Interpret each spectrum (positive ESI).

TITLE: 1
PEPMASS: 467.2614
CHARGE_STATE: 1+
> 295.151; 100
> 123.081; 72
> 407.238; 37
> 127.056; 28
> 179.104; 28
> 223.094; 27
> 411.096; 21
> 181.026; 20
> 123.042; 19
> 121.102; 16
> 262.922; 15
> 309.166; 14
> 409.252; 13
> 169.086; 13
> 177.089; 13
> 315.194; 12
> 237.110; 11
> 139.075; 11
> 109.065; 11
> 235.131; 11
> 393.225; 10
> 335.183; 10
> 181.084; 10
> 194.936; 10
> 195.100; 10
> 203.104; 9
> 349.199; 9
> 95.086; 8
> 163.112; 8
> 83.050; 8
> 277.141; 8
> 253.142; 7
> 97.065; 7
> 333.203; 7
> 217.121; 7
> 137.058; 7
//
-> Small ions: 163.112 C11H15O+, 109.065 C7H9O+, 97.065 C6H9O+, 95.086 C7H11+, 83.050 C5H7O+. It comes off at 8.1 min.

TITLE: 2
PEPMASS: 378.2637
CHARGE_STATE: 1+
> 171.117; 100 = C13H15+
> 129.070; 85 = C10H9+
> 251.179; 75 = C19H23+
> 155.071; 72 = C8H11O3+
> 169.101; 71 = C13H13+
> 143.086; 61 = C11H11+
> 81.071; 59 = C6H9+
> 117.070; 56 = C9H9+
> 183.117; 52 = C14H15+
> 93.070; 52 = C7H9+
> 131.085; 48 = C10H11+
> 91.055; 46 = C7H7+
> 97.065; 45 = C6H9O+
> 157.101; 43
> 181.101; 42 = C14H13+
> 119.086; 41 = C9H11+
> 209.132; 40
> 95.086; 37 = C7H11+
> 145.101; 36 = C11H13+
> 297.184; 36
> 195.117; 35 = C15H15+
> 105.070; 33 = C8H9+
> 141.070; 32 = C11H9+
> 133.101; 31 = C10H13+
> 79.055; 29 = C6H7+
> 121.101; 29
> 159.117; 29 = C12H15+
> 185.133; 27 = C14H17+
> 109.065; 27 = C7H9O+
> 109.102; 26 = C8H13+
> 269.190; 25 = C19H25O+
> 107.086; 24 = C8H11+
> 137.060; 24 = C8H9O2+
> 155.086; 23 = C12H11+
> 223.149; 23
> 95.050; 22 = C6H7O+
//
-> Ion C22H36NO4+, likely [M+NH4]+ of C22H32O4; structure open. Estimated probability 0.74. It comes off at 8.4 min.
Candidates for C22H32O4 [M+NH4]+, with the chance of each: Iloprost, CC#CCC(C)C(O)C=CC1C(O)CC2CC(=CCCCC(=O)O)CC21, p=15%; other, p=85%

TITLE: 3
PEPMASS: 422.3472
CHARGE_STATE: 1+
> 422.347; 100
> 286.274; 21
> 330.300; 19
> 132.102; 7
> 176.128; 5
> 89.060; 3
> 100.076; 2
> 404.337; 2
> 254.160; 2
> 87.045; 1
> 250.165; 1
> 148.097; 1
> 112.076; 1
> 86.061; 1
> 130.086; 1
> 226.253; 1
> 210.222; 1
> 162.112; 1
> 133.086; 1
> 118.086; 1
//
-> Composition C22H48NO6+; not identified further. It comes off at 8.9 min.

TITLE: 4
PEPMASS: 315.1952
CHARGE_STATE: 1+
> 251.179; 100
> 315.195; 97 = precursor
> 171.117; 91 = C13H15+
> 297.185; 91
> 129.070; 52 = C10H9+
> 81.070; 48 = C6H9+
> 95.086; 47 = C7H11+
> 93.070; 46 = C7H9+
> 155.070; 44 = C8H11O3+
> 143.085; 39 = C11H11+
> 131.086; 39 = C10H11+
> 183.117; 39 = C14H15+
> 117.070; 38 = C9H9+
> 133.101; 38 = C10H13+
> 209.132; 37 = C16H17+
> 181.101; 35 = C14H13+
> 279.174; 33
> 185.132; 32 = C14H17+
> 91.055; 32 = C7H7+
> 187.148; 32 = C14H19+
> 145.101; 31 = C11H13+
> 157.101; 30 = C12H13+
> 159.117; 30 = C12H15+
> 195.117; 30 = C15H15+
> 105.070; 28 = C8H9+
> 79.055; 28 = C6H7+
> 119.086; 27 = C9H11+
> 169.101; 26 = C13H13+
> 109.065; 26 = C7H9O+
> 193.086; 26 = C11H13O3+
> 269.190; 25
> 261.164; 23 = C20H21+ (loss of 3 H2O)
> 161.132; 23 = C12H17+
> 137.060; 22 = C8H9O2+
> 167.085; 21 = C13H11+
> 121.101; 20
//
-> Composition C20H27O3+; not identified further. Estimated probability 1.00. It comes off at 8.5 min.

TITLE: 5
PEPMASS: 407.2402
> 407.242; 100 = precursor
> 371.183; 20
> 123.081; 10
> 349.197; 6
> 264.194; 4
> 389.230; 4 = C21H34NaO5+ (loss of H2O)
> 97.065; 4 = C6H9O+
> 121.102; 4
> 347.184; 4 = C18H28NaO5+ (loss of C3H8O)
> 95.086; 3 = C7H11+
> 287.127; 3
> 319.225; 3 = C18H32NaO3+ (loss of C3H4O3)
> 137.097; 3
> 113.060; 3 = C6H9O2+
> 293.173; 3 = C15H26NaO4+
> 109.065; 2 = C7H9O+
> 269.136; 2 = C12H22NaO5+
> 109.102; 2 = C8H13+
> 139.075; 2
> 211.095; 2 = C9H16NaO4+
> 123.042; 2 = C5H8NaO2+
> 353.175; 2
> 319.190; 2 = C17H28NaO4+ (loss of C4H8O2)
> 153.091; 2 = C9H13O2+
> 251.126; 2 = C12H20NaO4+
> 293.140; 2
> 99.045; 2 = C5H7O2+
> 119.086; 2 = C9H11+
> 179.106; 2 = C11H15O2+
> 279.204; 2
> 135.080; 2 = C9H11O+
> 175.113; 2 = C12H15O+
> 107.086; 2 = C8H11+
> 203.104; 2 = C11H16NaO2+
> 115.076; 2 = C6H11O2+
> 195.101; 2 = C9H16NaO3+
//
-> Best ion formula, uncertain: C21H36NaO6+. Estimated probability 0.65. It comes off at 8.0 min.

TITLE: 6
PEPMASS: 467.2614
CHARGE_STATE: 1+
> 179.104; 100 = C9H16NaO2+
> 223.094; 100 = C10H16NaO4+
> 123.081; 95
> 295.152; 74 = C14H24NaO5+
> 123.042; 55 = C5H8NaO2+
> 235.130; 40 = C12H20NaO3+
> 237.110; 39 = C11H18NaO4+
> 262.924; 33
> 137.057; 27 = C6H10NaO2+
> 194.934; 26
> 181.084; 25 = C8H14NaO3+
> 97.065; 22 = C6H9O+
> 139.075; 21 = C8H11O2+
> 177.089; 21 = C9H14NaO2+
> 101.060; 20 = C5H9O2+
> 221.115; 19 = C11H18NaO3+
> 195.100; 18 = C9H16NaO3+
> 407.240; 17
> 253.141; 15 = C12H22NaO4+
> 137.096; 14
> 409.257; 14 = C21H38NaO6+ (loss of C2H2O2)
> 163.073; 13 = C8H12NaO2+
> 293.172; 13 = C15H26NaO4+
> 335.183; 12 = C17H28NaO5+
> 127.056; 11
> 121.101; 11
> 95.086; 11 = C7H11+
> 125.022; 11 = C4H6NaO3+
> 295.185; 11
> 277.141; 10
> 99.044; 10 = C5H7O2+
> 109.102; 9 = C8H13+
> 81.070; 9 = C6H9+
> 279.158; 9 = C14H24NaO4+
> 449.286; 9
> 163.112; 9 = C11H15O+
//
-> Best ion formula, uncertain: C23H40NaO8+. Estimated probability 0.65. It comes off at 8.8 min.

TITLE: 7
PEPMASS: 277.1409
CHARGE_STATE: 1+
> 277.141; 100 = precursor
> 123.081; 15
> 230.957; 11
> 212.946; 10
> 121.101; 8
> 159.117; 8 = C12H15+
> 149.133; 8 = C11H17+
> 219.138; 6 = C14H19O2+ (loss of H3NaO2)
> 107.086; 6 = C8H11+
> 95.086; 5 = C7H11+
> 123.042; 5 = C5H8NaO2+
> 84.960; 5
> 133.101; 4 = C10H13+
> 119.086; 4 = C9H11+
> 137.096; 4
> 229.236; 4
> 109.101; 4 = C8H13+
> 125.096; 4 = C8H13O+
> 97.065; 3 = C6H9O+
> 135.117; 3 = C10H15+
> 259.169; 3
> 235.170; 3
> 111.080; 3 = C7H11O+
> 81.070; 3 = C6H9+
> 109.065; 3 = C7H9O+
> 149.096; 3 = C10H13O+
> 139.076; 2 = C8H11O2+
> 123.117; 2 = C9H15+
> 201.126; 2 = C12H18NaO+ (loss of C2H4O3)
> 137.060; 2 = C8H9O2+
> 179.107; 2 = C11H15O2+ (loss of C3H7NaO2)
> 93.070; 2 = C7H9+
> 175.112; 2 = C12H15O+
> 135.081; 2 = C9H11O+
> 151.112; 2 = C10H15O+
> 145.101; 2 = C11H13+
//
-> Ion C14H22NaO4+, likely [M+Na]+ of C14H22O4; structure open. A better scan would help confirm this. Estimated probability 0.84. It comes off at 8.3 min.

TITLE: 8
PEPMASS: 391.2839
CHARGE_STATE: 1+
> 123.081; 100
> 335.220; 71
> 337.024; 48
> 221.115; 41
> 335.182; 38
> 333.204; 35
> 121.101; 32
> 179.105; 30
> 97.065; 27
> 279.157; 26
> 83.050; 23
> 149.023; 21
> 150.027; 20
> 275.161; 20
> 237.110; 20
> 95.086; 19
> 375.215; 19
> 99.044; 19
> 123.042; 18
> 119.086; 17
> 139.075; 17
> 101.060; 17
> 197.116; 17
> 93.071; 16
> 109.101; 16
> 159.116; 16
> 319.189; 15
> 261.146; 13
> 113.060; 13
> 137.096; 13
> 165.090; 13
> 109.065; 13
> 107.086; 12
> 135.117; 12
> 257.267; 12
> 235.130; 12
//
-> Composition C24H39O4+; not identified further. It comes off at 8.3 min.

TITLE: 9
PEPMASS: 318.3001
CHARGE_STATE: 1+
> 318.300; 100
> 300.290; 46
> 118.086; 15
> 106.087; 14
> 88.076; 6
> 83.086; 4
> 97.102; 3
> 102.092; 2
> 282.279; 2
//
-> Composition C18H40NO3+; not identified further. It comes off at 7.9 min.

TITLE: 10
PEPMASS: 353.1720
> 353.173; 100 = precursor
> 123.081; 34
> 137.096; 11
> 95.086; 10 = C7H11+
> 109.102; 9 = C8H13+
> 121.101; 8
> 97.065; 7 = C6H9O+
> 139.075; 7 = C8H11O2+
> 99.044; 6 = C5H7O2+
> 323.162; 5 = C19H24NaO3+ (loss of CH2O)
> 80.948; 4
> 125.096; 4 = C8H13O+
> 90.977; 4
> 179.107; 4 = C11H15O2+
> 123.117; 3 = C9H15+
> 119.086; 3 = C9H11+
> 111.081; 3 = C7H11O+
> 107.086; 3 = C8H11+
> 135.117; 3 = C10H15+
> 149.133; 3 = C11H17+
> 141.091; 3 = C8H13O2+
> 139.112; 3 = C9H15O+
> 159.117; 3 = C12H15+
> 265.178; 3
> 99.081; 3 = C6H11O+
> 309.184; 2 = C19H26NaO2+ (loss of CO2)
> 101.060; 2 = C5H9O2+
> 81.070; 2 = C6H9+
> 155.107; 2 = C9H15O2+
> 177.128; 2 = C12H17O+
> 93.070; 2 = C7H9+
> 133.101; 2 = C10H13+
> 173.133; 2 = C13H17+
> 115.076; 2 = C6H11O2+
> 161.133; 2 = C12H17+
> 109.065; 1 = C7H9O+
//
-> Best ion formula, uncertain: C20H26NaO4+. This ion alone may not settle the call. Estimated probability 0.78. It comes off at 9.0 min.

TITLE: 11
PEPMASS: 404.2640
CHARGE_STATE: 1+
> 342.300; 100
> 97.065; 98 = C6H9O+
> 123.081; 94
> 99.044; 63 = C5H7O2+
> 113.060; 42 = C6H9O2+
> 95.086; 40 = C7H11+
> 139.075; 34 = C8H11O2+
> 109.101; 30 = C8H13+
> 121.101; 29
> 101.060; 29 = C5H9O2+
> 115.075; 26 = C6H11O2+
> 111.081; 24 = C7H11O+
> 137.096; 22
> 99.081; 21 = C6H11O+
> 386.325; 19
> 123.117; 18 = C9H15+
> 107.086; 17 = C8H11+
> 93.070; 17 = C7H9+
> 157.086; 16 = C8H13O3+
> 141.091; 15 = C8H13O2+
> 109.065; 14 = C7H9O+
> 83.086; 14 = C6H11+
> 95.050; 13 = C6H7O+
> 129.072; 13
> 88.076; 12
> 81.070; 11 = C6H9+
> 102.092; 9
> 135.117; 9 = C10H15+
> 125.097; 9 = C8H13O+
> 79.055; 9 = C6H7+
> 179.107; 9 = C11H15O2+
> 119.086; 8 = C9H11+
> 193.122; 8 = C12H17O2+
> 169.086; 8 = C9H13O3+
> 133.101; 8 = C10H13+
> 197.117; 7 = C11H17O3+
//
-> Ion C20H38NO7+, likely [M+NH4]+ of C20H34O7; structure open. Estimated probability 0.92. It comes off at 8.0 min.

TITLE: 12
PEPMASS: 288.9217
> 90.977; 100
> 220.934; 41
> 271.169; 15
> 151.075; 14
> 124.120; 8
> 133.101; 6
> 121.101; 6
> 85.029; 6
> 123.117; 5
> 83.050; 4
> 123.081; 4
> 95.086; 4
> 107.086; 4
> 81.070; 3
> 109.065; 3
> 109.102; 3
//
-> Small ions: 85.029 C4H5O2+. It comes off at 8.2 min.

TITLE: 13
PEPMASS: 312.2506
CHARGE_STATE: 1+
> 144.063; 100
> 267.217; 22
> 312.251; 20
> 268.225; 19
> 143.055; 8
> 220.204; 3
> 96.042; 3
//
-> Ranked ion formulas (unconfirmed): C16H35NNaO3+, score 0.12. It comes off at 8.9 min.

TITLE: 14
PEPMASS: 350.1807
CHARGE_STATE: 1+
> 287.149; 100
> 173.081; 83 = C8H13O4+
> 115.076; 58 = C6H11O2+
> 81.070; 39 = C6H9+
> 99.081; 20 = C6H11O+
> 97.065; 10 = C6H9O+
> 79.055; 8 = C6H7+
> 259.154; 4 = C13H23O5+ (loss of C2H5NO3)
> 95.086; 4 = C7H11+
> 145.086; 4 = C7H13O3+
> 332.280; 4
> 123.081; 3
> 129.070; 3
//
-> Ion C15H28NO8+, likely [M+NH4]+ of C15H24O8; structure open. Estimated probability 0.93. It comes off at 8.6 min.

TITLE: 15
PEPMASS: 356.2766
> 188.089; 100 = C6H15NNaO4+
> 312.251; 22
> 311.243; 13
> 156.063; 8 = C5H11NNaO3+
> 356.278; 8 = precursor
> 187.081; 7
> 268.225; 6 = C14H31NNaO2+ (loss of C4H8O2)
> 140.068; 4 = C5H11NNaO2+
> 236.198; 4
//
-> Ion C18H39NNaO4+, likely [M+Na]+ of C18H39NO4; structure open. This ion alone may not settle the call. Estimated probability 0.88. It comes off at 8.8 min.

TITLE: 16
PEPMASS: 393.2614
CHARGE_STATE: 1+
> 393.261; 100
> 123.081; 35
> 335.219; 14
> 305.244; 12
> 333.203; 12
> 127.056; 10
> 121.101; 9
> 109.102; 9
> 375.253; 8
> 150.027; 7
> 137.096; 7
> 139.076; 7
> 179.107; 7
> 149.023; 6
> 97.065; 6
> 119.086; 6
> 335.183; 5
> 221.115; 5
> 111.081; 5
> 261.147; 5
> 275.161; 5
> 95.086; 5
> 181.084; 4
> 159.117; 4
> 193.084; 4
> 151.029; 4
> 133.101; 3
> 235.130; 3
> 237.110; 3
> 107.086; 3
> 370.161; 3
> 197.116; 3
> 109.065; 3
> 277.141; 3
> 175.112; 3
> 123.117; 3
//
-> Mass differences fit H2O to 375.253. Small ions: 149.023 C8H5O3+, 139.076 C8H11O2+, 133.101 C10H13+, 123.117 C9H15+, 119.086 C9H11+, 111.081 C7H11O+, 109.102 C8H13+, 109.065 C7H9O+, 107.086 C8H11+, 97.065 C6H9O+, 95.086 C7H11+. Commonly read as 149.023 (phthalate), though other structures fit. It comes off at 8.7 min.

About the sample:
Source given for the study: environmental samples
Acquired on: Q Exactive
Method: positive mode
Title: Environmental Metabolomics from California Redtide April/May 2020
